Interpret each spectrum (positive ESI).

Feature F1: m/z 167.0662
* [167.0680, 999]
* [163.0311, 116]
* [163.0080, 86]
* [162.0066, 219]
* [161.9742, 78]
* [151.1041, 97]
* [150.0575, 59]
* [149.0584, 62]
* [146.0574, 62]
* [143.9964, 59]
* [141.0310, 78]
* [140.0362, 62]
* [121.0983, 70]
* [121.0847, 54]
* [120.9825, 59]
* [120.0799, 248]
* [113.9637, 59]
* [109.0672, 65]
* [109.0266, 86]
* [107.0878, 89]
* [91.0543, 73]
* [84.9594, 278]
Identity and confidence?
Formula: undetermined. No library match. Observed at 0.6 min.

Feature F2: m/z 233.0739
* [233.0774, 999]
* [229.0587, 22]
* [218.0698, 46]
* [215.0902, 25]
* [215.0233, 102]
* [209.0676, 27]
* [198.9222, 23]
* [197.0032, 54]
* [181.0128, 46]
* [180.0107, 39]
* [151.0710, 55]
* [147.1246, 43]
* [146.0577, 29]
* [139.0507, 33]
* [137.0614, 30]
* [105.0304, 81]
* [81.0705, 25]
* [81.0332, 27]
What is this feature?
By mass alone: 81.0705 C6H9+. Formula: undetermined. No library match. Observed at 1.2 min.

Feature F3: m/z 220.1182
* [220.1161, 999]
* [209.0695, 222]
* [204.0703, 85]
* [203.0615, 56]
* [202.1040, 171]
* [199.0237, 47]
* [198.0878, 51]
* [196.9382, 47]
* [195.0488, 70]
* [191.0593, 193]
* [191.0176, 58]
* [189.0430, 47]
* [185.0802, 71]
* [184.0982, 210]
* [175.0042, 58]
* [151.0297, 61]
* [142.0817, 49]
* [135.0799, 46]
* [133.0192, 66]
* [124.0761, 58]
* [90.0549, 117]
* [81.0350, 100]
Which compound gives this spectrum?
Precursor loses H2O + NH3 to 185.0802. By mass alone: 90.0549 C3H8NO2+. Formula: undetermined. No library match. Observed at 0.6 min.

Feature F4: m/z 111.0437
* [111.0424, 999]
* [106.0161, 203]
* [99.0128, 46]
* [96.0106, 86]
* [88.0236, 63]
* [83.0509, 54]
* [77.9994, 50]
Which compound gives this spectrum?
Best ion formula, uncertain: C6H7O2+. A better scan would help confirm this. Observed at 0.7 min.

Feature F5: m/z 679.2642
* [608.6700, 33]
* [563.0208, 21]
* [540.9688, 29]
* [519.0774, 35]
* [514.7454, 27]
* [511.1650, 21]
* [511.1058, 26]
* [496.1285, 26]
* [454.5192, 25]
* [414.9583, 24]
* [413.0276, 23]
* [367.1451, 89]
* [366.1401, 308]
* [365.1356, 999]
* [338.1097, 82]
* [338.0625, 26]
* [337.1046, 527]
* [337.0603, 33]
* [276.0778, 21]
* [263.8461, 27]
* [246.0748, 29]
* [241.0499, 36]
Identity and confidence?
Ranked ion formulas (unconfirmed): C39H39N2O9+, score 0.08. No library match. Observed at 0.6 min.

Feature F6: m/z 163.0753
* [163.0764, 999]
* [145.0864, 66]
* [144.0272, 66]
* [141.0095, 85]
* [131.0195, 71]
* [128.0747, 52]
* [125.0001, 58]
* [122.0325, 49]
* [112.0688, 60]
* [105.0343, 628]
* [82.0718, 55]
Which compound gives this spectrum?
The ion is C10H11O2+. A better scan would help confirm this. Estimated probability 0.98. Observed at 0.6 min.
Peak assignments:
  105.0343 C7H5O+ (C3H6O lost)
  163.0764 precursor
Chance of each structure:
  27% Benzoylacetone, CC(=O)CC(=O)c1ccccc1 as [M+H]+
  12% Allyl benzoate, C=CCOC(=O)c1ccccc1 as [M+H]+
  4% 3-hydroxypropyl benzoate, O=C(OCCCO)c1ccccc1 as [M+H-H2O]+
  57% something else

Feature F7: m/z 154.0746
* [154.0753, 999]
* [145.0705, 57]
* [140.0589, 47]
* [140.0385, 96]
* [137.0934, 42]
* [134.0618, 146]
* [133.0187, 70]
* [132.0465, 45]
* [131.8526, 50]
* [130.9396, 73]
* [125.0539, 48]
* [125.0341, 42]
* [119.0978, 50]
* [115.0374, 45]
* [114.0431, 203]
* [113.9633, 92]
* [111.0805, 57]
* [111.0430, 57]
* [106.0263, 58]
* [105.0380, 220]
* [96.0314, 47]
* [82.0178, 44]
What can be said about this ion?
By mass alone: 125.0341 C5H5N2O2+. Formula: undetermined. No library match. Observed at 0.7 min.

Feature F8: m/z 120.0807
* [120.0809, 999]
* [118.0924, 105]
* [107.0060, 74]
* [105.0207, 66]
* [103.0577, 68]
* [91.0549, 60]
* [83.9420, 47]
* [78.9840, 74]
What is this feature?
Best ion formula, uncertain: C8H10N+. Observed at 0.5 min.

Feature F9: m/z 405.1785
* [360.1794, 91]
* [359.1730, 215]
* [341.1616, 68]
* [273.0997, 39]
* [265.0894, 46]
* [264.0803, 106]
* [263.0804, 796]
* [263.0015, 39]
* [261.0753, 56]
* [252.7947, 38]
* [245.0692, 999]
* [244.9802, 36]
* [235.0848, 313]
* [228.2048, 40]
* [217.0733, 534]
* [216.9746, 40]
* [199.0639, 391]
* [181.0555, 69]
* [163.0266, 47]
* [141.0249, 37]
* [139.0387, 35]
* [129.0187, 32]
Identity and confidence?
Best ion formula, uncertain: C24H25N2O4+. A better scan would help confirm this. Estimated probability 0.67. Observed at 1.0 min.
Peak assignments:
  217.0733 C12H11NO3+•
  235.0848 C12H13NO4+•
  245.0692 C16H9N2O+
  263.0804 C16H11N2O2+
  359.1730 C23H23N2O2+ (CH2O2 lost)

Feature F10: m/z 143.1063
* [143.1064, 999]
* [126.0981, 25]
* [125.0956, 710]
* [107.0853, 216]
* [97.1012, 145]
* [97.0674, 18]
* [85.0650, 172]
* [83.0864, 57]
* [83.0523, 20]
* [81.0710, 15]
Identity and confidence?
Likely formula C8H14O2 ([M+H]+, ion C8H15O2+). Estimated probability 0.79. Observed at 0.9 min.
Peak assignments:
  83.0864 C6H11+ (C2H4O2 lost)
  85.0650 C5H9O+ (C3H6O lost)
  97.1012 C7H13+ (CH2O2 lost)
  107.0853 C8H11+ (2 H2O lost)
  125.0956 C8H13O+ (H2O lost)
  143.1064 precursor

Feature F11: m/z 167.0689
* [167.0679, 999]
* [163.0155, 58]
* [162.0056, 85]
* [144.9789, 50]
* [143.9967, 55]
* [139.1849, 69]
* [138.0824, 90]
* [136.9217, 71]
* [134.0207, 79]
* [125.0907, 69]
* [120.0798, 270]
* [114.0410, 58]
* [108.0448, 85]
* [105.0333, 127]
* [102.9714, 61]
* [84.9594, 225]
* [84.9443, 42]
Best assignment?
Reads as inorganic or metal-containing ion. A better scan would help confirm this. Estimated probability 0.64. Observed at 0.6 min.

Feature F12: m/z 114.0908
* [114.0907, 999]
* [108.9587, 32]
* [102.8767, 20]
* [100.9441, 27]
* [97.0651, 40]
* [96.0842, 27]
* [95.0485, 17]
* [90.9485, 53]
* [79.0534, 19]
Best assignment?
Reads as inorganic or metal-containing ion. Estimated probability 0.80. Observed at 1.0 min.

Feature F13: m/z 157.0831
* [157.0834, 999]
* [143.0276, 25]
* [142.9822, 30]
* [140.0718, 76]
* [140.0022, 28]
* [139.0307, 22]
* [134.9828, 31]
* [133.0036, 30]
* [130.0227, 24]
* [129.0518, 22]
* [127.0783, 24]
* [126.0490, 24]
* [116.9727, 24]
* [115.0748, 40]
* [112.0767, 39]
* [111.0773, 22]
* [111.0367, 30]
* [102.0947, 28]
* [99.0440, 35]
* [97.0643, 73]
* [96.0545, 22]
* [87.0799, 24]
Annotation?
Precursor loses C2H4 to 129.0518, CH2O2 to 111.0773. By mass alone: 99.0440 C5H7O2+. Formula: undetermined. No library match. Observed at 0.6 min.

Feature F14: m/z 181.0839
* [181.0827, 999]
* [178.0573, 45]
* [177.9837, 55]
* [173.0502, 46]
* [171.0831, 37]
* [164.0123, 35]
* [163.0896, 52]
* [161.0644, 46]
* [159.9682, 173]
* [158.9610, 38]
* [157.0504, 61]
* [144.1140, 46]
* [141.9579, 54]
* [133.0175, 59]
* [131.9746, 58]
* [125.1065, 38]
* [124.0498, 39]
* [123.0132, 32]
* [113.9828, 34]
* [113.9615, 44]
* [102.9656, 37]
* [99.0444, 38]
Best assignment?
Reads as inorganic or metal-containing ion. A better scan would help confirm this. Estimated probability 0.78. Observed at 1.1 min.

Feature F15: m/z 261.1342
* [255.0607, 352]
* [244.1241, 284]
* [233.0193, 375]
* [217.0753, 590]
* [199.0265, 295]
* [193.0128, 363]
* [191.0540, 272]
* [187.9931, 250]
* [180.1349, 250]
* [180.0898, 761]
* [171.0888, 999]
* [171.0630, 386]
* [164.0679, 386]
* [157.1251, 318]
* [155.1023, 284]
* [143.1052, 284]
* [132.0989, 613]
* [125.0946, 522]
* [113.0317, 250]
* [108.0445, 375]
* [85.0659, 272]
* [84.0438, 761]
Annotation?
By mass alone: 108.0445 C6H6NO+, 84.0438 C4H6NO+. Possible markers: 84.0438 (glutamate or glutamine fragment). Formula: undetermined. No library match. Observed at 0.9 min.

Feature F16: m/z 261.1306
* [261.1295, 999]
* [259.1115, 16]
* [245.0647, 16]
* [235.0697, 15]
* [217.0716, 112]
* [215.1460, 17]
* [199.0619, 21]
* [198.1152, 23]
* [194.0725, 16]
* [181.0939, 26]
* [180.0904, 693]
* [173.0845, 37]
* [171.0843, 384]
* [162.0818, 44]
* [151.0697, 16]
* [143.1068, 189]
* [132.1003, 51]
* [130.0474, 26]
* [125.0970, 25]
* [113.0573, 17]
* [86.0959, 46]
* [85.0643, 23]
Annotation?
Best ion formula, uncertain: C10H22NaO6+. Another ion of the same compound would help confirm this. Observed at 1.0 min.

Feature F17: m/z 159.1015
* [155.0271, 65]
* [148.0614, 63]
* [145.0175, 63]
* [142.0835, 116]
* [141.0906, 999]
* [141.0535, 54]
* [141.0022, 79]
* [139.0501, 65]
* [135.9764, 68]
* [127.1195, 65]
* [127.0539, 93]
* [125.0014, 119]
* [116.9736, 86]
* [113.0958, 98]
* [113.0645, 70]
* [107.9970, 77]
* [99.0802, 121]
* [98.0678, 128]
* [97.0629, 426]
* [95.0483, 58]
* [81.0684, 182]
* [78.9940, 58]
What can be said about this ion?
Likely formula C8H14O3 ([M+H]+, ion C8H15O3+). A better scan would help confirm this. Estimated probability 0.92. Observed at 1.1 min.
Peak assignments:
  95.0483 C6H7O+ (C2H8O2 lost)
  99.0802 C6H11O+ (C2H4O2 lost)
  113.0958 C7H13O+ (CH2O2 lost)
  141.0906 C8H13O2+ (H2O lost)

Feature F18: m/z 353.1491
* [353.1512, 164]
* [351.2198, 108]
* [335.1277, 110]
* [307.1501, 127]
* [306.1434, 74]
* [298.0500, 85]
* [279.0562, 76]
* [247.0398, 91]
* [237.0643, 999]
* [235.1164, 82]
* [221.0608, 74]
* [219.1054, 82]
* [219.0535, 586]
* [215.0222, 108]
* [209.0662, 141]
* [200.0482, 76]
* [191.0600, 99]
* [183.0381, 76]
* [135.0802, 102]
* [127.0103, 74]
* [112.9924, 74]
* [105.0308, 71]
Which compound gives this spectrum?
Likely formula C20H20N2O4 ([M+H]+, ion C20H21N2O4+). Estimated probability 0.82. Observed at 0.7 min.
Peak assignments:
  135.0802 C9H11O+
  191.0600 C13H7N2+
  219.0535 C11H9NO4+•
  237.0643 C14H9N2O2+
  353.1512 precursor

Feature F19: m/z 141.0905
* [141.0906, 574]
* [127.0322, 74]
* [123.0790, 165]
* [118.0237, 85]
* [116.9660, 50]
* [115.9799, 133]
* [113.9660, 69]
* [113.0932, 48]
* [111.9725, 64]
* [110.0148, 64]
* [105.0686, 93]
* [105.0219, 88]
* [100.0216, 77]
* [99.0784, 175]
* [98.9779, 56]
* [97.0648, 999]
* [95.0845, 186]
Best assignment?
The ion is C8H13O2+. A better scan would help confirm this. Estimated probability 0.97. Observed at 0.7 min.
Peak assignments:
  95.0845 C7H11+ (CH2O2 lost)
  97.0648 C6H9O+ (C2H4O lost)
  141.0906 precursor

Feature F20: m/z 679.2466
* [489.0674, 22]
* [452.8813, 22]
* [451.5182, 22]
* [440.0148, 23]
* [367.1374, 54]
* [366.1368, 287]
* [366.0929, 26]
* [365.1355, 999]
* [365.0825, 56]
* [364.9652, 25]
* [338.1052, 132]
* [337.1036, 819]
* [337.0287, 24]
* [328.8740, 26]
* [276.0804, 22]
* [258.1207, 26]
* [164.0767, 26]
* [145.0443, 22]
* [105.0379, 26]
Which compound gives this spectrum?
Best ion formula, uncertain: C35H35N8O5S+. A better scan would help confirm this. Estimated probability 0.51. Observed at 0.6 min.
Chance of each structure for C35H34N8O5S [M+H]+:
  14% [C-]#[N+]C(=Cc1cc2c(s1)-c1ccc(N(C)CCOC(=O)NCc3ccc(COc4nc(N)nc5nc[nH]c45)cc3)cc1C2(C)C)C(=O)OC
  6% COC(=O)C(C#N)=Cc1cc2c(s1)-c1ccc(N(C)CCOC(=O)NCc3ccc(COc4nc(N)nc5nc[nH]c45)cc3)cc1C2(C)C
  80% something else

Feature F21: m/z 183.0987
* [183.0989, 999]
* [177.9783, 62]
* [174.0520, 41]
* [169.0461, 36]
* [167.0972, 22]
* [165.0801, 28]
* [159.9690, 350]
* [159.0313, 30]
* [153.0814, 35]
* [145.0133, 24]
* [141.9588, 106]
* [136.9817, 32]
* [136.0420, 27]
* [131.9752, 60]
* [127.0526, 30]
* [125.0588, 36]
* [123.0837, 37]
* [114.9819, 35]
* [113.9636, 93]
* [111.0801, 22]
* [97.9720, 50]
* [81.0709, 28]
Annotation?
Reads as inorganic or metal-containing ion. Estimated probability 0.80. Observed at 0.9 min.

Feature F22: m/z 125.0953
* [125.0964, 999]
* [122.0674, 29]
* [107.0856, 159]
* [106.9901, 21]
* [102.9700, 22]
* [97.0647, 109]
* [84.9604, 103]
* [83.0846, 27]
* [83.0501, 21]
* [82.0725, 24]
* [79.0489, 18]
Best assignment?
The ion is C8H13O+. A better scan would help confirm this. Estimated probability 0.94. Observed at 0.9 min.
Peak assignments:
  83.0846 C6H11+ (C2H2O lost)
  97.0647 C6H9O+ (C2H4 lost)
  107.0856 C8H11+ (H2O lost)
  125.0964 precursor
Chance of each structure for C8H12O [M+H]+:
  11% 2-(cyclohexen-1-yl)ethenol, OC=CC1=CCCCC1
  7% 1-(2-methylcyclopent-2-en-1-yl)ethanone, CC(=O)C1CCC=C1C
  3% octa-3,4-dien-2-one, CCCC=C=CC(C)=O
  79% something else

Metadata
Species: Homo sapiens
Mass spectrometer: maXis
Preparation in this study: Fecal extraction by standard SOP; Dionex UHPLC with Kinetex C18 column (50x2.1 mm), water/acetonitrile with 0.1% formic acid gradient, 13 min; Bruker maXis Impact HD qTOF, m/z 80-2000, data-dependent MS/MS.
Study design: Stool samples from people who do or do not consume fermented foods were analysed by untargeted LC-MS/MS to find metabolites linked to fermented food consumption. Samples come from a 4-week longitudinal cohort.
Run details: material: feces
Dataset: Danone fermentation study
